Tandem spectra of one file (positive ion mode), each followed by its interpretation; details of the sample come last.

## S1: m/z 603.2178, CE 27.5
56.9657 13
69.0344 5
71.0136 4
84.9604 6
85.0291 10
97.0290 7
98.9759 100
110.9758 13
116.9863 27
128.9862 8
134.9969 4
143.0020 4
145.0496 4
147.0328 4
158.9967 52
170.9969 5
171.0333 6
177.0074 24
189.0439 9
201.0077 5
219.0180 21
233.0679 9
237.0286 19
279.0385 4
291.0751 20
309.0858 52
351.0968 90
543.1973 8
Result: Small ions: 97.0290 C5H5O2+, 85.0291 C4H5O2+.

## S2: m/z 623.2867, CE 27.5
81.0341 1 C5H5O+
195.0925 1 C13H11N2+
209.1073 3 C14H13N2+
211.1230 3 C14H15N2+
223.1231 4 C15H15N2+
224.1310 4 C15H16N2+•
237.1028 2 C15H13N2O+
237.1385 4 C16H17N2+
265.1346 2 C17H17N2O+
311.1390 3 C18H19N2O3+
431.1877 1
433.2040 3 C28H25N4O+ (C8H14O5 lost)
445.2038 3
447.2295 2 C27H31N2O4+ (C9H8N2O2 lost)
449.2391 2
461.1998 2
475.2153 2 C30H27N4O2+ (C6H12O4 lost)
476.2197 5 C27H30N3O5+ (C9H9NO lost)
477.2301 4 C30H29N4O2+ (C6H10O4 lost)
489.2290 1
533.2615 2
535.2681 3
548.2418 2
563.2654 28 C34H35N4O4+ (C2H4O2 lost)
591.2606 6 C35H35N4O5+ (CH4O lost)
595.2913 2 C35H39N4O5+ (CO lost)
605.2367 2
623.2867 100 C36H39N4O6+ precursor
Result: Ion C36H39N4O6+, likely [M+H]+ of C36H38N4O6; structure open. Estimated probability 0.79.
Chance of each structure for C36H38N4O6 [M+H]+: C=Cc1c(C)c2cc3nc(cc4nc(cc5[nH]c(cc1[nH]2)c(C)c5CCC(=O)O)C(CCC(=O)O)=C4C)C(C)=C3C(C)OC(C)=O (7%) | CC1=C(CCC(=O)O)c2cc3nc(cc4[nH]c(cc5[nH]c(cc1n2)c(C)c5C(C)C=O)c(C)c4C(C)C=O)C(C)=C3CCC(=O)O (4%) | C=Cc1c(C)c2cc3nc(cc4nc(cc5[nH]c(cc1[nH]2)c(C)c5C(C)OC(C)=O)C(C)=C4CCC(=O)O)C(CCC(=O)O)=C3C (3%) | other (86%)

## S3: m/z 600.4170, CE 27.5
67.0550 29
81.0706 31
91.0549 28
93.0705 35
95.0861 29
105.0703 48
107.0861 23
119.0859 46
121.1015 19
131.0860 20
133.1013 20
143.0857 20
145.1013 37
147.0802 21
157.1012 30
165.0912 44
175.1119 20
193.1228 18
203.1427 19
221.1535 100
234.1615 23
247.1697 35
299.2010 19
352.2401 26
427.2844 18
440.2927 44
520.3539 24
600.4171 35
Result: Small ions: 157.1012 C12H13+, 145.1013 C11H13+, 143.0857 C11H11+, 133.1013 C10H13+, 131.0860 C10H11+, 121.1015 C9H13+, 119.0859 C9H11+, 107.0861 C8H11+, 105.0703 C8H9+, 95.0861 C7H11+, 93.0705 C7H9+, 91.0549 C7H7+, 81.0706 C6H9+, 67.0550 C5H7+. Often a marker: 91.0549 (benzyl or tropylium); isomers are possible.

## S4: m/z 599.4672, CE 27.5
55.0552 20 C4H7+
67.0551 57 C5H7+
69.0707 19 C5H9+
79.0550 32 C6H7+
81.0706 61 C6H9+
83.0863 13 C6H11+
91.0549 26 C7H7+
93.0705 42 C7H9+
95.0861 52 C7H11+
105.0704 29 C8H9+
107.0860 31 C8H11+
109.1016 27 C8H13+
117.0702 10 C9H9+
119.0859 27 C9H11+
121.1015 21 C9H13+
123.1172 10 C9H15+
131.0857 20 C10H11+
133.1014 23 C10H13+
135.1169 15 C10H15+
143.0858 9 C11H11+
145.1013 22 C11H13+
147.1170 18 C11H15+
159.1171 18 C12H15+
161.1325 12 C12H17+
173.1326 14 C13H17+
321.2430 11 C20H33O3+
581.4575 14 C38H61O4+ (H2O lost)
599.4669 100 C38H63O5+ precursor
Result: Ion formula probably C38H63O5+.

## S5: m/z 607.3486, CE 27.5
55.0552 24 C4H7+
67.0552 70 C5H7+
69.0344 18 C4H5O+
69.0708 23 C5H9+
79.0551 57 C6H7+
81.0343 69 C5H5O+
81.0707 100 C6H9+
83.0500 17 C5H7O+
83.0863 13 C6H11+
91.0550 39 C7H7+
93.0706 61 C7H9+
95.0862 28 C7H11+
97.0290 15 C5H5O2+
105.0705 23 C8H9+
107.0861 35 C8H11+
109.0289 16 C6H5O2+
117.0704 14 C9H9+
119.0860 13 C9H11+
121.1016 17 C9H13+
131.0858 18 C10H11+
133.1017 14 C10H13+
149.1328 24 C11H17+
195.1385 23 C12H19O2+
269.1742 13
339.1808 14 C18H27O6+
395.2066 15 C21H31O7+
463.3065 14 C27H43O6+ (C6H8O4 lost)
607.3489 93 C33H51O10+ precursor
Result: Ion formula probably C33H51O10+. Estimated probability 0.78.

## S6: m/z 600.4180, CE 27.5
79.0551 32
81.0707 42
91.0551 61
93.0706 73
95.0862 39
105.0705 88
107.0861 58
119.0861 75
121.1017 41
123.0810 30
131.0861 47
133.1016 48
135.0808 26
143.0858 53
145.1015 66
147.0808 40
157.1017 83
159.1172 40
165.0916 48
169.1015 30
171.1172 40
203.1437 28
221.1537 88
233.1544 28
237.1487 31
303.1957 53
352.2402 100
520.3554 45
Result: Small ions: 171.1172 C13H15+, 169.1015 C13H13+, 165.0916 C10H13O2+, 159.1172 C12H15+, 157.1017 C12H13+, 145.1015 C11H13+, 143.0858 C11H11+, 135.0808 C9H11O+, 133.1016 C10H13+, 131.0861 C10H11+, 123.0810 C8H11O+, 121.1017 C9H13+, 119.0861 C9H11+, 107.0861 C8H11+, 105.0705 C8H9+, 95.0862 C7H11+, 93.0706 C7H9+, 91.0551 C7H7+, 81.0707 C6H9+, 79.0551 C6H7+. Often a marker: 91.0551 (benzyl or tropylium); isomers are possible. Formula candidates: C36H59NO4P+ (100% of fragment height).

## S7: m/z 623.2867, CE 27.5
391.1929 1
403.1927 1
405.2105 2 C29H27NO+•
417.2185 2 C26H29N2O3+
419.2301 2 C21H31N4O5+
430.1793 1
431.1772 3 C29H23N2O2+ (C7H16N2O4 lost)
433.2011 5
443.1869 1
444.1892 2
445.1977 4
446.2096 3 C26H28N3O4+ (C10H11NO2 lost)
447.2195 5
448.2246 1
458.2098 6 C27H28N3O4+ (C9H11NO2 lost)
459.2176 4
460.2287 3 C32H30NO2+ (C4H9N3O4 lost)
463.2128 2
473.2346 2
477.2274 2
505.2262 1
518.2298 3 C29H32N3O6+ (C7H7N lost)
533.2557 7 C33H33N4O3+ (C3H6O3 lost)
535.2698 2
545.2543 5
563.2654 8 C34H35N4O4+ (C2H4O2 lost)
605.2765 8 C36H37N4O5+ (H2O lost)
623.2862 100 C36H39N4O6+ precursor
Result: Ion formula probably C36H39N4O6+. Estimated probability 0.63.

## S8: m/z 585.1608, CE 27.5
57.0344 28 C3H5O+
69.0343 25 C4H5O+
71.0136 12 C3H3O2+
73.0292 12 C3H5O2+
85.0292 100 C4H5O2+
89.0239 17 C3H5O3+
91.0549 54 C7H7+
97.0289 44 C5H5O2+
99.0082 32 C4H3O3+
103.0548 40 C8H7+
113.0238 56 C5H5O3+
131.0345 20 C5H7O4+
131.0493 39 C9H7O+
141.0183 36 C6H5O4+
159.0292 27 C6H7O5+
165.0698 15 C13H9+
166.0781 32 C13H10+•
177.0399 16 C6H9O6+
181.1014 77 C14H13+
205.1015 60 C16H13+
215.0857 68 C17H11+
229.0343 11 C9H9O7+
233.0964 74 C17H13O+
243.0805 11 C18H11O+
257.0295 11 C10H9O8+
261.0912 42 C18H13O2+
271.0439 17
279.1013 13
Result: Ion formula probably C29H29O13+. Estimated probability 0.63.

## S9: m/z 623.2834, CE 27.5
391.1939 2 C16H32NaO9+
405.2066 2 C26H29O4+
406.2179 2
407.2238 5 C26H31O4+
421.2399 4 C27H33O4+
435.2186 6 C27H31O5+ (C6H13NaO5 lost)
447.1805 2 C25H28NaO6+ (C8H16O4 lost)
449.2379 4
461.1913 3
462.2020 4 C26H31NaO6+•
463.2131 10 C28H31O6+ (C5H13NaO4 lost)
475.2109 2 C27H32NaO6+ (C6H12O4 lost)
476.2171 8 C27H33NaO6+•
477.2284 12 C29H33O6+ (C4H11NaO4 lost)
478.2355 2
535.2396 3
536.2363 5
547.2706 2 C33H39O7+ (H5NaO3 lost)
549.2503 4 C32H37O8+ (CH7NaO2 lost)
550.2573 3
563.2640 8 C31H40NaO8+ (C2H4O2 lost)
564.2715 11
591.2588 7 C32H40NaO9+ (CH4O lost)
594.2432 2 C31H39NaO10+•
595.2905 2 C32H44NaO9+ (CO lost)
605.2771 3
608.2593 2 C32H41NaO10+•
623.2852 100 C33H44NaO10+ precursor
Result: Ion C33H44NaO10+, likely [M+Na]+ of C33H44O10; structure open. Estimated probability 0.73.
Chance of each structure for C33H44O10 [M+Na]+: COC(=O)CC1C(C)(C)C(OC(=O)C(C)C)C2(OC(C)=O)C=C3C4CC(=O)OC(c5ccoc5)C4(C)CCC3C1(C)C2O (in silico) (5%) | COC(=O)CC1C(C)(C)C(OC(=O)C(C)C)C2C(=O)C1(C)C1CCC3(C)C(c4ccoc4)OC(=O)CC3C1C2OC(C)=O (3%) | COC(=O)CC1C(C)(C)C(OC(=O)C(C)C)C2C=C3C4CC(=O)OC(c5ccoc5)C4(C)CC(OC(C)=O)C3C1(C)C2O (in silico) (3%) | COC(=O)CC1C(C)(C)OC(=O)C=CC1(C)C1C(OC(C)=O)C(OC(=O)C(C)C)C2(C)C(c3ccoc3)CC3OC32C1C (in silico) (3%) | other (86%)

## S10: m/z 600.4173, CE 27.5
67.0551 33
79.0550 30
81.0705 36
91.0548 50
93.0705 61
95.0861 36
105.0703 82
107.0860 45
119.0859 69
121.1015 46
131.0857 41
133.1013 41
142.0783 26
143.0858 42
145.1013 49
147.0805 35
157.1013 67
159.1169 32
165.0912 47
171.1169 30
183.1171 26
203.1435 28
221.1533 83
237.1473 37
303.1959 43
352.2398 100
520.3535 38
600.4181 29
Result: Small ions: 171.1169 C13H15+, 159.1169 C12H15+, 157.1013 C12H13+, 145.1013 C11H13+, 143.0858 C11H11+, 133.1013 C10H13+, 131.0857 C10H11+, 121.1015 C9H13+, 119.0859 C9H11+, 107.0860 C8H11+, 105.0703 C8H9+, 95.0861 C7H11+, 93.0705 C7H9+, 91.0548 C7H7+, 81.0705 C6H9+, 79.0550 C6H7+. Often a marker: 91.0548 (benzyl or tropylium); isomers are possible.

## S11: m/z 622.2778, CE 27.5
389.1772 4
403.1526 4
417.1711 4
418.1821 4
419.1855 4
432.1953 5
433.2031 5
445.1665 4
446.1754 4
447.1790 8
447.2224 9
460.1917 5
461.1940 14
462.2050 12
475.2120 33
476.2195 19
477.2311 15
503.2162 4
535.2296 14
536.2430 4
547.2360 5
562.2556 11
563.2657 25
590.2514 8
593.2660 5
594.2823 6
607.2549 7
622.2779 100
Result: Mass differences fit CH4O to 590.2514, C6H10O4 to 476.2195.

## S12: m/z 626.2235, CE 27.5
53.0395 2
65.0268 3
105.0339 29 C7H5O+
122.0242 3
123.0318 4
124.0397 6 C6H6NO2+
140.0343 100 C6H6NO3+
175.0753 3
193.0858 4
235.0968 4
584.2086 3
626.2153 21
Result: Ion formula probably C32H36NO12+. Estimated probability 0.51.

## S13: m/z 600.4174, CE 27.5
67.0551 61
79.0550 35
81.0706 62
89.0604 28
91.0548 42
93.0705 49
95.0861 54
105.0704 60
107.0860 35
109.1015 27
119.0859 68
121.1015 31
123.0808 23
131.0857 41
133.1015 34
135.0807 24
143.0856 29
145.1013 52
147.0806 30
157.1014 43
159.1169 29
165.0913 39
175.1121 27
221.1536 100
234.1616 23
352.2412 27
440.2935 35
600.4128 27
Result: Small ions: 159.1169 C12H15+, 157.1014 C12H13+, 145.1013 C11H13+, 143.0856 C11H11+, 135.0807 C9H11O+, 133.1015 C10H13+, 131.0857 C10H11+, 123.0808 C8H11O+, 121.1015 C9H13+, 119.0859 C9H11+, 109.1015 C8H13+, 107.0860 C8H11+, 105.0704 C8H9+, 95.0861 C7H11+, 93.0705 C7H9+, 91.0548 C7H7+, 89.0604 C4H9O2+, 81.0706 C6H9+, 79.0550 C6H7+. Often a marker: 91.0548 (benzyl or tropylium), 89.0604 (polyethylene glycol unit); isomers are possible.

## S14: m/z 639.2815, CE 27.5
407.1858 2 C25H27O5+
419.1940 2 C20H27N4O6+
421.2047 5
422.2102 2
433.2031 2
434.1652 2 C28H22N2O3+•
435.1728 2 C28H23N2O3+
436.2312 2
448.1853 3
449.1967 10 C27H29O6+ (C9H10N4O lost)
450.2042 3 C25H28N3O5+ (C11H11NO2 lost)
463.2173 6 C34H27N2+ (C2H12N2O7 lost)
464.2212 5
475.2160 2
477.1884 6
478.1996 2 C26H28N3O6+ (C10H11NO lost)
491.2076 2
523.2308 2
535.2363 4 C32H31N4O4+ (C4H8O3 lost)
551.2672 3 C33H35N4O4+ (C3H4O3 lost)
561.2520 3 C34H33N4O4+ (C2H6O3 lost)
564.2368 5 C33H32N4O5+•
565.2431 3
579.2605 7 C34H35N4O5+ (C2H4O2 lost)
595.2551 3 C34H35N4O6+ (C2H4O lost)
621.2707 4 C36H37N4O6+ (H2O lost)
624.2581 6 C35H36N4O7+•
639.2812 100 C36H39N4O7+ precursor
Result: Ion C36H39N4O7+, likely [M+H]+ of C36H38N4O7; structure open. Estimated probability 0.81.

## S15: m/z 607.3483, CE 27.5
53.0395 15 C4H5+
55.0552 29 C4H7+
67.0551 65 C5H7+
69.0344 17 C4H5O+
69.0708 23 C5H9+
69.9172 13
79.0550 47 C6H7+
81.0343 68 C5H5O+
81.0706 96 C6H9+
83.0498 16 C5H7O+
83.0863 19 C6H11+
91.0549 41 C7H7+
93.0705 63 C7H9+
95.0499 15 C6H7O+
95.0861 27 C7H11+
97.0289 13 C5H5O2+
105.0704 24 C8H9+
107.0860 32 C8H11+
117.0704 16 C9H9+
119.0855 14 C9H11+
121.1016 16 C9H13+
131.0858 19 C10H11+
133.1011 13 C10H13+
147.1169 14 C11H15+
149.1328 18 C11H17+
195.1381 19 C12H19O2+
463.3055 14 C27H43O6+ (C6H8O4 lost)
607.3483 100 C33H51O10+ precursor
Result: Ion formula probably C33H51O10+. Estimated probability 0.78.

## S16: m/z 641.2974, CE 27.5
406.2136 4
407.2230 5
417.2094 4 C28H25N4+
421.2370 6
422.2420 5
429.2060 4
431.2318 5
433.2408 7 C29H29N4+
434.2451 4 C26H32N3O3+
463.2126 4
473.2380 5
475.2126 5
477.2286 16
487.2516 6 C32H31N4O+ (C4H10O6 lost)
491.2429 4
519.2764 4
545.2550 8
547.2716 14
549.2520 10 C33H33N4O4+ (C3H8O3 lost)
550.2571 14 C30H36N3O7+ (C6H5N lost)
563.2626 5
579.2982 8 C35H39N4O4+ (CH2O3 lost)
591.2605 13 C35H35N4O5+ (CH6O2 lost)
605.2769 18 C36H37N4O5+ (2 H2O lost)
609.2731 9 C35H37N4O6+ (CH4O lost)
623.2869 100 C36H39N4O6+ (H2O lost)
624.2874 5
641.2894 8
Result: Ion C36H41N4O7+, likely [M+H]+ of C36H40N4O7; structure open. Likely class: Tetrapyrroles and derivatives. Estimated probability 0.87.

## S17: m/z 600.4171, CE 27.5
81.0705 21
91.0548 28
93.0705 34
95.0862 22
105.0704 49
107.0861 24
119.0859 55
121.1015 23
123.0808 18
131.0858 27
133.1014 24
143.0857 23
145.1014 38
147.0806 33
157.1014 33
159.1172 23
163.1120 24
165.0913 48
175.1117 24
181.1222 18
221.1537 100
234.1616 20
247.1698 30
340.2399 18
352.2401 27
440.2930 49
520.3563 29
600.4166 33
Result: Small ions: 163.1120 C11H15O+, 159.1172 C12H15+, 157.1014 C12H13+, 145.1014 C11H13+, 143.0857 C11H11+, 133.1014 C10H13+, 131.0858 C10H11+, 123.0808 C8H11O+, 121.1015 C9H13+, 119.0859 C9H11+, 107.0861 C8H11+, 105.0704 C8H9+, 95.0862 C7H11+, 93.0705 C7H9+, 91.0548 C7H7+, 81.0705 C6H9+. Often a marker: 91.0548 (benzyl or tropylium); isomers are possible. Formula candidates: C36H59NO4P+ (100% of fragment height).

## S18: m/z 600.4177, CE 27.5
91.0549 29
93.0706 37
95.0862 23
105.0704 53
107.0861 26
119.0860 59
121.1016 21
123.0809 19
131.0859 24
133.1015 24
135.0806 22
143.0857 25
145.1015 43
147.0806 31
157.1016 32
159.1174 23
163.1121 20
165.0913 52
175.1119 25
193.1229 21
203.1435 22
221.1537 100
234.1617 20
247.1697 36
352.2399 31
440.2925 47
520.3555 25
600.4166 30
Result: Small ions: 163.1121 C11H15O+, 159.1174 C12H15+, 157.1016 C12H13+, 145.1015 C11H13+, 143.0857 C11H11+, 135.0806 C9H11O+, 133.1015 C10H13+, 131.0859 C10H11+, 123.0809 C8H11O+, 121.1016 C9H13+, 119.0860 C9H11+, 107.0861 C8H11+, 105.0704 C8H9+, 95.0862 C7H11+, 93.0706 C7H9+, 91.0549 C7H7+. Often a marker: 91.0549 (benzyl or tropylium); isomers are possible. Formula candidates: C36H59NO4P+ (100% of fragment height).

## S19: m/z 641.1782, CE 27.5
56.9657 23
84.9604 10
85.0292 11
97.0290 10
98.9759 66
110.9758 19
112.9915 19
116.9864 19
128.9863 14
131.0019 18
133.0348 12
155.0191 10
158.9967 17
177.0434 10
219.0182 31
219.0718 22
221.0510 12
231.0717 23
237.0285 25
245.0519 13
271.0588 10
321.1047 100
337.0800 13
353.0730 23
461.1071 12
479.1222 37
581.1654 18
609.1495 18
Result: Small ions: 97.0290 C5H5O2+, 85.0292 C4H5O2+.

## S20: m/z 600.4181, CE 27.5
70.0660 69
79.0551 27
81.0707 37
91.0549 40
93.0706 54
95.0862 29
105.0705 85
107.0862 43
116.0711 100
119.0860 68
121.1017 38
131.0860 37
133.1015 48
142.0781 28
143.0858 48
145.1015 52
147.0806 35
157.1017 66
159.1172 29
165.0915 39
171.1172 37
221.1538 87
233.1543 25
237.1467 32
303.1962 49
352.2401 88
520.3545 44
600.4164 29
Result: Small ions: 171.1172 C13H15+, 159.1172 C12H15+, 157.1017 C12H13+, 145.1015 C11H13+, 143.0858 C11H11+, 133.1015 C10H13+, 131.0860 C10H11+, 121.1017 C9H13+, 119.0860 C9H11+, 116.0711 C5H10NO2+, 107.0862 C8H11+, 105.0705 C8H9+, 95.0862 C7H11+, 93.0706 C7H9+, 91.0549 C7H7+, 81.0707 C6H9+. Often a marker: 91.0549 (benzyl or tropylium); isomers are possible. Formula candidates: C36H59NO4P+ (94% of fragment height).

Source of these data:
Species named by the depositors: Euonymus alatus
MS platform: Q Exactive
Study: Reference metabolome of Euonymus alatus, several tissues, redundant spectra removed
